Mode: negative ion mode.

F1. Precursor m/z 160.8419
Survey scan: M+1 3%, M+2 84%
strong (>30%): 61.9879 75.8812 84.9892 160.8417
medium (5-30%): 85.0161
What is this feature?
Likely inorganic or metal-containing ion. This scan alone may not settle the call. Estimated probability 0.77. Eluted at 0.4 min. Energy setting: 35.

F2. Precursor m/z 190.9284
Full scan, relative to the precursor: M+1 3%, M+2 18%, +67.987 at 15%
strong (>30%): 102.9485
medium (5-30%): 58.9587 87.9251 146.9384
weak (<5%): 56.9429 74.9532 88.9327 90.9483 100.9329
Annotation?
Likely inorganic or metal-containing ion. Estimated probability 0.80. Eluted at 0.4 min. Energy setting: 35.

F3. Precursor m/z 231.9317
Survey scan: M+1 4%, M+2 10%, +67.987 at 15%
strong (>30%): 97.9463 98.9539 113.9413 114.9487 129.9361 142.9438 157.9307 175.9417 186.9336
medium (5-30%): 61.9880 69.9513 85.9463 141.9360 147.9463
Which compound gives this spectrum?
Likely inorganic or metal-containing ion. Estimated probability 0.80. Eluted at 0.4 min. Energy setting: 35.

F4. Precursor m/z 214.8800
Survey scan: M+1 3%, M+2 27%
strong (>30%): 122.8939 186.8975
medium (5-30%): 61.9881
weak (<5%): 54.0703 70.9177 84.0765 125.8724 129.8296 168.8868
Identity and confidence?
Likely inorganic or metal-containing ion. This scan alone may not settle the call. Estimated probability 0.78. Eluted at 0.4 min. Energy setting: 35.

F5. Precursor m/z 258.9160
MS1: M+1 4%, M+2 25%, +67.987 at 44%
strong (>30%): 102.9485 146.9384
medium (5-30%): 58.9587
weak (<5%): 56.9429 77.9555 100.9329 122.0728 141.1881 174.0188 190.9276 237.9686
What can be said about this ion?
Likely inorganic or metal-containing ion. Estimated probability 0.80. Eluted at 0.4 min. Energy setting: 35.

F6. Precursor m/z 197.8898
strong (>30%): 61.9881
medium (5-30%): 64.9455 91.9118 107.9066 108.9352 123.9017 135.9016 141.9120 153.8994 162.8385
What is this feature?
Likely inorganic or metal-containing ion. Estimated probability 0.80. Eluted at 0.4 min. Energy setting: 35.

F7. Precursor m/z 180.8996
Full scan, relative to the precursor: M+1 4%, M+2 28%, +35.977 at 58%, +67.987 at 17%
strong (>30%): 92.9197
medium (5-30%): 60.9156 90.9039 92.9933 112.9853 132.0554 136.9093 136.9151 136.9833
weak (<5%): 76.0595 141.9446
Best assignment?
Likely inorganic or metal-containing ion. Estimated probability 0.80. Eluted at 0.4 min. Energy setting: 35.

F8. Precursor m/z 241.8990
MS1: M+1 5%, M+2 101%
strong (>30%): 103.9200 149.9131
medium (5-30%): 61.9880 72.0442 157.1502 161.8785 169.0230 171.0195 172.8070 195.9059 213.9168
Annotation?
Likely inorganic or metal-containing ion. Estimated probability 0.80. Eluted at 0.4 min. Energy setting: 35.

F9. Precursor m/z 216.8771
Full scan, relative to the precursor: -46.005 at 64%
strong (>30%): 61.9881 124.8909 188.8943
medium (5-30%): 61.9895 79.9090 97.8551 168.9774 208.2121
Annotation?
Likely inorganic or metal-containing ion. Estimated probability 0.80. Eluted at 0.4 min. Energy setting: 35.

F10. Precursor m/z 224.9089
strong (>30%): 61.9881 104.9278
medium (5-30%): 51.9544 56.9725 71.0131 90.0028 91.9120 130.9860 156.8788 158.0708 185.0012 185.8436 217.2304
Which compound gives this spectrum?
Likely inorganic or metal-containing ion. This scan alone may not settle the call. Estimated probability 0.78. Eluted at 0.4 min. Energy setting: 35.

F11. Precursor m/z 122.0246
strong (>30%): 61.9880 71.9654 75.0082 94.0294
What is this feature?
Best ion formula, uncertain: C6H4NO2-. This scan alone may not settle the call. Some main peaks are unassigned, so the spectrum may be mixed. Eluted at 0.4 min. Energy setting: 35.

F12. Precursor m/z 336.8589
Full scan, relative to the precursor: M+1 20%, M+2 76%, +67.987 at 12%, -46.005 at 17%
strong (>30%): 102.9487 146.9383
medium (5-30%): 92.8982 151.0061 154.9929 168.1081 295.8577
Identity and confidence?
Likely inorganic or metal-containing ion. Estimated probability 0.65. Eluted at 0.4 min. Energy setting: 35.

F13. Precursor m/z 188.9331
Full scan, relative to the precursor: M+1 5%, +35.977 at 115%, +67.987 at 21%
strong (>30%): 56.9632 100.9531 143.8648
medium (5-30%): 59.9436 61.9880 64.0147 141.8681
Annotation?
Likely inorganic or metal-containing ion. Estimated probability 0.80. Eluted at 0.4 min. Energy setting: 35.

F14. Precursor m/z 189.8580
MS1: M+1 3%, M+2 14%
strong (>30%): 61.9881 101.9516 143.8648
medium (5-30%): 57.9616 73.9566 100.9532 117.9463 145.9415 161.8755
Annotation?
Likely inorganic or metal-containing ion. Estimated probability 0.80. Eluted at 0.4 min. Energy setting: 35.

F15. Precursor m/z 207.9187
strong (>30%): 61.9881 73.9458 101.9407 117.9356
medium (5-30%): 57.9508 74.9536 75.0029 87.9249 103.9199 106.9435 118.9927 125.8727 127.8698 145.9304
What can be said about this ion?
Likely inorganic or metal-containing ion. Estimated probability 0.80. The spectrum may be mixed. Eluted at 0.5 min. Energy setting: 35.

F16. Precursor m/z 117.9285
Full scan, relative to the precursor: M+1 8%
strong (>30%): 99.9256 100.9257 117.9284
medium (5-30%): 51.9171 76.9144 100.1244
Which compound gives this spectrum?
Likely inorganic or metal-containing ion. Estimated probability 0.65. Eluted at 0.5 min. Energy setting: 35.

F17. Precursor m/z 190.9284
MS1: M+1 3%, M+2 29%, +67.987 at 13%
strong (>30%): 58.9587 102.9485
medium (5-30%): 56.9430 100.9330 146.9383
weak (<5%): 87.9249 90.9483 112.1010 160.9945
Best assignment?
Likely inorganic or metal-containing ion. Estimated probability 0.80. Eluted at 0.5 min. Energy setting: 35.

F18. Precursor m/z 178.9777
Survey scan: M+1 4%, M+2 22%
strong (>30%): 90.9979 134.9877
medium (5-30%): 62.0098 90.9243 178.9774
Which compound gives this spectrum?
Likely inorganic or metal-containing ion. This scan alone may not settle the call. Estimated probability 0.78. Eluted at 0.5 min. Energy setting: 35.

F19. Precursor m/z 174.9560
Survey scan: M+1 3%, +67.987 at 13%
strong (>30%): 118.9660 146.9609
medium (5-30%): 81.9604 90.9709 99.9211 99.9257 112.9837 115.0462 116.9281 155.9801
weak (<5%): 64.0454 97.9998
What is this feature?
Reads as calcium adduct ion (CaC3H3O6-). Estimated probability 0.89. Eluted at 0.5 min. Energy setting: 35.

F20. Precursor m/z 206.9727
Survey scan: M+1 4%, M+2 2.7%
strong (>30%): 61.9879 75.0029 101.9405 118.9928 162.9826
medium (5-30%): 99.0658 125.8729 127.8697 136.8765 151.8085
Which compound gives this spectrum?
Likely inorganic or metal-containing ion. Estimated probability 0.80. Eluted at 0.5 min. Energy setting: 35.

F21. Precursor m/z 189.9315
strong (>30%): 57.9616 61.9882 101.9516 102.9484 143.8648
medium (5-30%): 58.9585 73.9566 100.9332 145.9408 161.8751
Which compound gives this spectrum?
Likely inorganic or metal-containing ion. Estimated probability 0.80. The spectrum may be mixed. Eluted at 0.5 min. Energy setting: 35.

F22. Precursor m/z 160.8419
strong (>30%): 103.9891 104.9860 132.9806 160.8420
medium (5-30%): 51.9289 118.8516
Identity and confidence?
Likely inorganic or metal-containing ion. This scan alone may not settle the call. Estimated probability 0.78. Eluted at 0.5 min. Energy setting: 35.

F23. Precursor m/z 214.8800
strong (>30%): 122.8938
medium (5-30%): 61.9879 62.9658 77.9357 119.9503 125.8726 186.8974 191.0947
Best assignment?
Likely inorganic or metal-containing ion. This scan alone may not settle the call. Estimated probability 0.78. Eluted at 0.5 min. Energy setting: 35.

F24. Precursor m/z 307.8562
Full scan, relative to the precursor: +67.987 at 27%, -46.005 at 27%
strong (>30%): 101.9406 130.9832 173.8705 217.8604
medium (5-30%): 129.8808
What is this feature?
Likely inorganic or metal-containing ion. Estimated probability 0.80. Eluted at 0.5 min. Energy setting: 35.

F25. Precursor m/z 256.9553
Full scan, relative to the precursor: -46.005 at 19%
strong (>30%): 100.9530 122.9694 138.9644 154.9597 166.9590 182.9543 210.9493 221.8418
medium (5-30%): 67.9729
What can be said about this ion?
Likely inorganic or metal-containing ion. Estimated probability 0.80. Eluted at 0.5 min. Energy setting: 35.

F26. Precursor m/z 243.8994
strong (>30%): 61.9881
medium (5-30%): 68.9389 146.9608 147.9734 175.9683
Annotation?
Likely inorganic or metal-containing ion. Estimated probability 0.80. Eluted at 0.5 min. Energy setting: 35.

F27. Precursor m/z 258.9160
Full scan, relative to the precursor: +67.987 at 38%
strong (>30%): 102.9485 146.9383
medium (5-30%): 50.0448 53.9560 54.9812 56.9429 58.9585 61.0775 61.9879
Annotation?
Likely inorganic or metal-containing ion. Estimated probability 0.80. Eluted at 0.5 min. Energy setting: 35.

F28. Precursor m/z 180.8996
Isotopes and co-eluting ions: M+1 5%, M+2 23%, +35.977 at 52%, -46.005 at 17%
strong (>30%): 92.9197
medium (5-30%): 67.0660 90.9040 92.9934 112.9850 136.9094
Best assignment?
Likely inorganic or metal-containing ion. Estimated probability 0.80. Eluted at 0.5 min. Energy setting: 35.

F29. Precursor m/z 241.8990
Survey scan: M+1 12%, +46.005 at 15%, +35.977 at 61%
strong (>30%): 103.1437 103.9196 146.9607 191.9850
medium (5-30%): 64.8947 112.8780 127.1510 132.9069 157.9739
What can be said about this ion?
Likely inorganic or metal-containing ion. Estimated probability 0.65. Eluted at 0.5 min. Energy setting: 35.

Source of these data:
Species: Vibrio cholerae
Instrument: Thermo Fusion Orbitrap
Method: rp neg
Strain: N16961 background
Material: bacterial cells
Dataset: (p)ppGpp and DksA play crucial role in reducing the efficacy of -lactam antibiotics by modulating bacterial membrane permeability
